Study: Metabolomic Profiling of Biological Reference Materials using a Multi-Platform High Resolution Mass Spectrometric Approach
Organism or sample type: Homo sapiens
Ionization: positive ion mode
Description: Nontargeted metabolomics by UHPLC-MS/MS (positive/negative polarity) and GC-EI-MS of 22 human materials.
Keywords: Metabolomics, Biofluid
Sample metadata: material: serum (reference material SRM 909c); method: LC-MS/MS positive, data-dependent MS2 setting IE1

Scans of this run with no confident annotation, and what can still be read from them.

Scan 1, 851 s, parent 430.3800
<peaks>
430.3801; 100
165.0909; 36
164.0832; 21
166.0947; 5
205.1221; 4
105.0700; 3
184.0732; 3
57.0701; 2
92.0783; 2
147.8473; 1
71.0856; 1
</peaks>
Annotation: Low-mass fragments fit 105.0700 C8H9+, 57.0701 C4H9+. Tentative formulas, best first: C25H53NO2P+, score 0.16. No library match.

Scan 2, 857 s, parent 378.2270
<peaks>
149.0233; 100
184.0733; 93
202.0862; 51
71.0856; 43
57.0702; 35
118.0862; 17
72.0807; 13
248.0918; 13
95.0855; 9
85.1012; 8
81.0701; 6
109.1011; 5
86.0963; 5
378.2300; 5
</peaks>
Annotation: Tentative formulas, best first: C21H32NO5+, score 0.88. Assuming C21H32NO5+: fragments: 248.0918 C13H14NO4+, 202.0862 C12H12NO2+, 149.0233 C8H5O3+, 95.0855 C7H11+, 71.0856 C5H11+, 57.0702 C4H9+. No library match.

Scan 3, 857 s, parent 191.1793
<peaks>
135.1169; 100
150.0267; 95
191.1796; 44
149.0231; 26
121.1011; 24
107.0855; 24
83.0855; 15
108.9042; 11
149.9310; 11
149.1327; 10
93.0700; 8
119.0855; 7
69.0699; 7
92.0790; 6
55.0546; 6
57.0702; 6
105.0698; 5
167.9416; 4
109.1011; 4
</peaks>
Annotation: Mass differences fit C3H6 to 149.1327, C4H8 to 135.1169. Composition C14H23+; not identified further. This scan alone may not settle the call. Estimated probability 0.98.
Candidates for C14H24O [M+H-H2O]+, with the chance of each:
- CC(C)=CC1(O)C2(C)CCC(C2)C1(C)C: 0.08
- 2-methyl-4-(2,6,6-trimethylcyclohexen-1-yl)but-3-en-2-ol, CC1=C(C=CC(C)(C)O)C(C)(C)CCC1: 0.04
- 1,2,3,3,5,6-hexamethylbicyclo[2.2.2]oct-5-en-2-ol, CC1=C(C)C2(C)CCC1C(C)(C)C2(C)O: 0.03
- none of these: 0.85

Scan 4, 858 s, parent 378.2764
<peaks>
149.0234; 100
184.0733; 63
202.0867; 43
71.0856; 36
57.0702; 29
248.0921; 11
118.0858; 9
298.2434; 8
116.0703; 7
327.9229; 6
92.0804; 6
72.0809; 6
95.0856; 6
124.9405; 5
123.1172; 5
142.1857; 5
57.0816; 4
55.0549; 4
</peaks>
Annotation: Low-mass fragments fit 118.0858 C5H12NO2+, 71.0856 C5H11+, 57.0702 C4H9+. Tentative formulas, best first: C19H41NO4P+, score 0.37. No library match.

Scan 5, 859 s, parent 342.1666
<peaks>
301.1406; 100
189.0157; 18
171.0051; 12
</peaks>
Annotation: Tentative composition C18H25NNaO4+. This ion alone may not settle the call. Estimated probability 0.51.

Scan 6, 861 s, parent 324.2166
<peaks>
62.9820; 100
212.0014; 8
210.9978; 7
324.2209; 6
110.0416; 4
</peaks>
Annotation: Tentative composition C18H30NO4+.

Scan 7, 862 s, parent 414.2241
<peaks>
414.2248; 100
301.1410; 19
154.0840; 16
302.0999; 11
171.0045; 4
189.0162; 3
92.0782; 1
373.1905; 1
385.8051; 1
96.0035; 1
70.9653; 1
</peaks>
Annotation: Fragments: 301.1410 C16H22NaO4+, 154.0840 C6H13NNaO2+. Tentative composition C22H33NNaO5+. Estimated probability 0.63.
Candidates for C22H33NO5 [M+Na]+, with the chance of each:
- CCCCCCCCOC(=O)c1ccccc1C(=O)NC(C(=O)O)C(C)CC (in silico): 0.14
- none of these: 0.86

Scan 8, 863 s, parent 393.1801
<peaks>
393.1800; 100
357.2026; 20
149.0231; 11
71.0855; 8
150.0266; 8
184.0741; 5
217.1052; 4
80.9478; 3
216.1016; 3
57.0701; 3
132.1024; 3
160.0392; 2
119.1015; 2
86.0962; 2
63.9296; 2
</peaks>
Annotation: Mass differences fit HCl to 357.2026. Low-mass fragments fit 132.1024 C6H14NO2+, 71.0855 C5H11+, 57.0701 C4H9+. No formula scored well. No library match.

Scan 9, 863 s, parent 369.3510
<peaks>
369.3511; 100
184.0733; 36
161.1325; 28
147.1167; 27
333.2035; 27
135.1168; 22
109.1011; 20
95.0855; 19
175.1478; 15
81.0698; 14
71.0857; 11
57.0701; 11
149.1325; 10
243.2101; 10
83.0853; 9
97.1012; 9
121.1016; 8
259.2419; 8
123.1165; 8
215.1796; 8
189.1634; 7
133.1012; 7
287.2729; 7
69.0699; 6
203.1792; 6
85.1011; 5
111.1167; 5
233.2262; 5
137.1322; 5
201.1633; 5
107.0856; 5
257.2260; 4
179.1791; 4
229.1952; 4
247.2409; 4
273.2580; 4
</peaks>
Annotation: Low-mass fragments fit 161.1325 C12H17+, 147.1167 C11H15+, 135.1168 C10H15+. No formula scored well. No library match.

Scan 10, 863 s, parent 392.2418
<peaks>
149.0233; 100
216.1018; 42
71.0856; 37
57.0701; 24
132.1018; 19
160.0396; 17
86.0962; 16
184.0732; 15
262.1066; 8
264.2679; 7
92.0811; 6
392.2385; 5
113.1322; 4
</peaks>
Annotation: Main product ions: 216.1018 C13H14NO2+, 149.0233 C8H5O3+. Tentative composition C22H34NO5+. Estimated probability 0.51.

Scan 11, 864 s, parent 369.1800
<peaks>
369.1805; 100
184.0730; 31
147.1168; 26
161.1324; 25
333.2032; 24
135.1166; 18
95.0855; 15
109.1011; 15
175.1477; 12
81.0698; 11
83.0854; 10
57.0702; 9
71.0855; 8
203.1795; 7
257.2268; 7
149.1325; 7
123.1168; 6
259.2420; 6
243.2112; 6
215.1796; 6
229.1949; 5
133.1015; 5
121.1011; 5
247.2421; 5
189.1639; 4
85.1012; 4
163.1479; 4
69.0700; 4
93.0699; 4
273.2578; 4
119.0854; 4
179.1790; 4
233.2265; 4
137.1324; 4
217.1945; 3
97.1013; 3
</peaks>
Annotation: Mass differences fit HCl to 333.2032. Low-mass fragments fit 161.1324 C12H17+, 147.1168 C11H15+, 135.1166 C10H15+. Tentative formulas, best first: C21H25N2O4+, score 0.32. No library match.

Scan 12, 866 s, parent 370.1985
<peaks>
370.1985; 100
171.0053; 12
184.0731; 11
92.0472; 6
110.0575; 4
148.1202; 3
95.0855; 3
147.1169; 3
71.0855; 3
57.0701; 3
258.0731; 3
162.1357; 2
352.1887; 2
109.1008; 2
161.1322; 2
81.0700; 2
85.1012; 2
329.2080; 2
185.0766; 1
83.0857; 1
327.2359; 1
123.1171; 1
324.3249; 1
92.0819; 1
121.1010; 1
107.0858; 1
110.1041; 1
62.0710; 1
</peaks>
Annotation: Mass differences fit H2O to 352.1887. Low-mass fragments fit 147.1169 C11H15+, 95.0855 C7H11+, 71.0855 C5H11+. Tentative formulas, best first: C15H33NO7P+, score 0.32; C20H29NNaO4+, score 0.08. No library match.

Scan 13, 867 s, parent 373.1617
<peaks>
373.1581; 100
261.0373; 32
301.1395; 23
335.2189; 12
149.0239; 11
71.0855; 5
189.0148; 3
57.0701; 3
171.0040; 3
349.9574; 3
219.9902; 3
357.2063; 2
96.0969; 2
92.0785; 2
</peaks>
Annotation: Low-mass fragments fit 71.0855 C5H11+, 57.0701 C4H9+. No formula scored well. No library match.

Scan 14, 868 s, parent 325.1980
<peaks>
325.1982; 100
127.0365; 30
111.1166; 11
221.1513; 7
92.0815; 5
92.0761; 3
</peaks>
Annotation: Fragment formulas: 221.1513 C12H22NaO2+, 127.0365 C4H8NaO3+, 111.1166 C8H15+. Ion C16H30NaO5+, likely [M+Na]+ of C16H30O5; structure open. Estimated probability 0.78.

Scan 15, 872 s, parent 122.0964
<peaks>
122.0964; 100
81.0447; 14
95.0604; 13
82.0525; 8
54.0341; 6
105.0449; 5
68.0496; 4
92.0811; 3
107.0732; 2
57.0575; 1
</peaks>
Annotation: Mass differences fit C5H8 to 54.0341. Peaks explained: 68.0496 C4H6N+, 54.0341 C3H4N+. Ion C8H12N+, likely [M+H]+ of C8H11N; structure open.

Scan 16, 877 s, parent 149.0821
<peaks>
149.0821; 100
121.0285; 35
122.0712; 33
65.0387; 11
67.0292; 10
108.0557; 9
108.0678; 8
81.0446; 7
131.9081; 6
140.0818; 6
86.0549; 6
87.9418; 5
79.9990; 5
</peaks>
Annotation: Mass differences fit HCN to 122.0712. Peaks explained: 122.0712 C6H8N3+, 108.0557 C5H6N3+, 81.0446 C4H5N2+, 67.0292 C3H3N2+, 65.0387 C5H5+. Ion C7H9N4+, likely [M+H]+ of C7H8N4; structure open. Estimated probability 0.83.
Candidates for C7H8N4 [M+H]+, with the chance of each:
- 5,7-dimethyl-[1,2,4]triazolo[1,5-a]pyrimidine, Cc1cc(C)n2ncnc2n1: 0.11
- (4,6-Dimethylpyrimidin-2-yl)cyanamide, Cc1cc(C)nc(NC#N)n1: 0.06
- 5,7-Dimethyl-[1,2,4]triazolo[4,3-a]pyrimidine, Cc1cc(C)n2cnnc2n1: 0.04
- none of these: 0.79
